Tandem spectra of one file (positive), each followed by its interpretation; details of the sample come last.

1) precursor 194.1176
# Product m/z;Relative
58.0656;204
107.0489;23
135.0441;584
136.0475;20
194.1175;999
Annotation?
[M]+ of C11H16NO2; best candidate, uncertain: (4-carboxyphenyl)methyl-trimethylazanium, C[N+](C)(C)Cc1ccc(C(=O)O)cc1. Confidence 0.58. RT 102 s.
Assigned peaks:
  m/z 58.0656 C3H8N+
  m/z 135.0441 C8H7O2+
  m/z 194.1175 C11H16NO2+ (precursor)
Ranked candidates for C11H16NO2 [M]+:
  (4-carboxyphenyl)methyl-trimethylazanium, C[N+](C)(C)Cc1ccc(C(=O)O)cc1: 0.58
  (3-carboxyphenyl)methyl-trimethylazanium, C[N+](C)(C)Cc1cccc(C(=O)O)c1: 0.06
  not listed: 0.36

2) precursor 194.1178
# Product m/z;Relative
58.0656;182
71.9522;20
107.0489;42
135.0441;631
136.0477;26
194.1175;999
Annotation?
[M]+ of C11H16NO2; best candidate, uncertain: (4-carboxyphenyl)methyl-trimethylazanium, C[N+](C)(C)Cc1ccc(C(=O)O)cc1. Confidence 0.58. RT 122 s.
Assigned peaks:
  m/z 58.0656 C3H8N+
  m/z 107.0489 C7H7O+
  m/z 135.0441 C8H7O2+
  m/z 194.1175 C11H16NO2+ (precursor)
Ranked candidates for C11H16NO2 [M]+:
  (4-carboxyphenyl)methyl-trimethylazanium, C[N+](C)(C)Cc1ccc(C(=O)O)cc1: 0.58
  (3-carboxyphenyl)methyl-trimethylazanium, C[N+](C)(C)Cc1cccc(C(=O)O)c1: 0.06
  not listed: 0.36

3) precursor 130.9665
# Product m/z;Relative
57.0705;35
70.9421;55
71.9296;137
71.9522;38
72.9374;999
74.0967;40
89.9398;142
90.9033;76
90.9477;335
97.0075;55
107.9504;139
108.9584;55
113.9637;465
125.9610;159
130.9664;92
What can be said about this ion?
Likely inorganic or metal-containing ion. Confidence 0.80. RT 94 s.

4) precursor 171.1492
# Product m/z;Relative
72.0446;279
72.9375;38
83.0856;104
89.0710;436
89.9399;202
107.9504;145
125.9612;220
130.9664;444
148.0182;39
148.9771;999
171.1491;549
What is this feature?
Best ion formula, uncertain: C9H19N2O+. Much of the strong signal is not assigned to this ion. RT 106 s.

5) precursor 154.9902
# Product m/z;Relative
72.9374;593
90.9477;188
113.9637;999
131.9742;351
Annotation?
Likely inorganic or metal-containing ion. Confidence 0.80. RT 86 s.

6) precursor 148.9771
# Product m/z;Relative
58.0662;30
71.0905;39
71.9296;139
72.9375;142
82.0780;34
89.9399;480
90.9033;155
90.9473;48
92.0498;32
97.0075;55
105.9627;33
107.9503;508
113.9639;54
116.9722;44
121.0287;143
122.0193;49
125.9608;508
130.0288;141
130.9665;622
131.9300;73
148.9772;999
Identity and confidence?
Likely inorganic or metal-containing ion. Confidence 0.80. RT 93 s.

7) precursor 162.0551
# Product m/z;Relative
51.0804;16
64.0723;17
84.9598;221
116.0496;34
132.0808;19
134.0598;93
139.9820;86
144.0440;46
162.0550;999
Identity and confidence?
Best ion formula, uncertain: C9H8NO2+. RT 86 s.

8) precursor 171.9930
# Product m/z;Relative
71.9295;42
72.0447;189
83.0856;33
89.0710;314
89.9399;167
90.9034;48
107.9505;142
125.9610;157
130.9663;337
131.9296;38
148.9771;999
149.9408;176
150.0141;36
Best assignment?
Likely inorganic or metal-containing ion. Confidence 0.80. RT 110 s.

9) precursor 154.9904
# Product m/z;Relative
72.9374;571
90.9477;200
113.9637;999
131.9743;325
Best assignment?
Likely inorganic or metal-containing ion. Confidence 0.80. RT 118 s.

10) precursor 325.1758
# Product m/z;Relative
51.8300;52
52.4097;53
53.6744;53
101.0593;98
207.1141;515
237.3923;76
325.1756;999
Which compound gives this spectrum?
Best ion formula, uncertain: C16H25N2O5+. This scan alone may not settle the call. RT 112 s.

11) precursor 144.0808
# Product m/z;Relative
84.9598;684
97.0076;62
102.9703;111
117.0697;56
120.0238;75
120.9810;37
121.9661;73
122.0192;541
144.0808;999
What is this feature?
Likely inorganic or metal-containing ion. This scan alone may not settle the call. Confidence 0.78. RT 89 s.

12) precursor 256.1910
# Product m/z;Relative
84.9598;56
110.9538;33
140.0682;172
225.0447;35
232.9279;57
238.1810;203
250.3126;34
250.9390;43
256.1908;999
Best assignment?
The ion is C14H26NO3+. This scan alone may not settle the call. RT 127 s.

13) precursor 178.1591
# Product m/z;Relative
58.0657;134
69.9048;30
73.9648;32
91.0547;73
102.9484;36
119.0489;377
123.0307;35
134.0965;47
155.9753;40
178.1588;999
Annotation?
Best ion formula, uncertain: C12H20N+. RT 114 s.

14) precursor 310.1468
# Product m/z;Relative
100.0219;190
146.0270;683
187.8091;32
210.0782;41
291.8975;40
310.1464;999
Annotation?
Best ion formula, uncertain: C16H24NO3S+. Confidence 0.66. RT 114 s.
Assigned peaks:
  m/z 100.0219 C4H6NS+
  m/z 146.0270 C5H8NO2S+
  m/z 310.1464 C16H24NO3S+ (precursor)
Ranked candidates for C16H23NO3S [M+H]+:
  CCC(C)(C)c1ccc(OCC2NC(C(=O)O)CS2)cc1: 0.22
  Cc1ccc(C(C)(C)C)c(OCC2NC(C(=O)O)CS2)c1: 0.04
  not listed: 0.74

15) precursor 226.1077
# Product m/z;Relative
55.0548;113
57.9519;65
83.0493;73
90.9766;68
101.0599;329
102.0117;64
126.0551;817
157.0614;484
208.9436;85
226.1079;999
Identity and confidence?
Best ion formula, uncertain: C11H16NO4+. Confidence 0.63. RT 125 s.
Assigned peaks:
  m/z 55.0548 C4H7+
  m/z 83.0493 C5H7O+
  m/z 101.0599 C5H9O2+
  m/z 126.0551 C6H8NO2+
  m/z 226.1079 C11H16NO4+ (precursor)
Ranked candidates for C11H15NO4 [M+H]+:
  5-(3-hydroxy-2-methyl-4-oxo-1-pyridinyl)pentanoic acid, Cc1c(O)c(=O)ccn1CCCCC(=O)O: 0.35
  not listed: 0.65

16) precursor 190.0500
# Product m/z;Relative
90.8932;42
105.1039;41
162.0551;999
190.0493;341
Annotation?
C10H8NO3+; most likely C10H7NO3 as [M+H]+. No structure assigned. Confidence 0.89. RT 103 s.
Assigned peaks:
  m/z 162.0551 C9H8NO2+
  m/z 190.0493 C10H8NO3+ (precursor)
Ranked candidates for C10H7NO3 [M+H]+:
  Kynurenic acid, O=C(O)c1cc(=O)c2ccccc2[nH]1: 0.38
  (8-hydroxyquinolin-2-yl) formate, O=COc1ccc2cccc(O)c2n1: 0.07
  8-hydroxy-2-quinolinecarboxylic acid, O=C(O)c1ccc2cccc(O)c2n1: 0.03
  not listed: 0.52

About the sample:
Organism or sample type: Rattus
Acquired on: Q Exactive
Preparation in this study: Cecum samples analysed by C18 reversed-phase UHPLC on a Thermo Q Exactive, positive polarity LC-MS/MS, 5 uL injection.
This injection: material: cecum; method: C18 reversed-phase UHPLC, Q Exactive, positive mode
Data set: SEED - Rat Cecum
Tags: SEED, CMI, rat, cecum
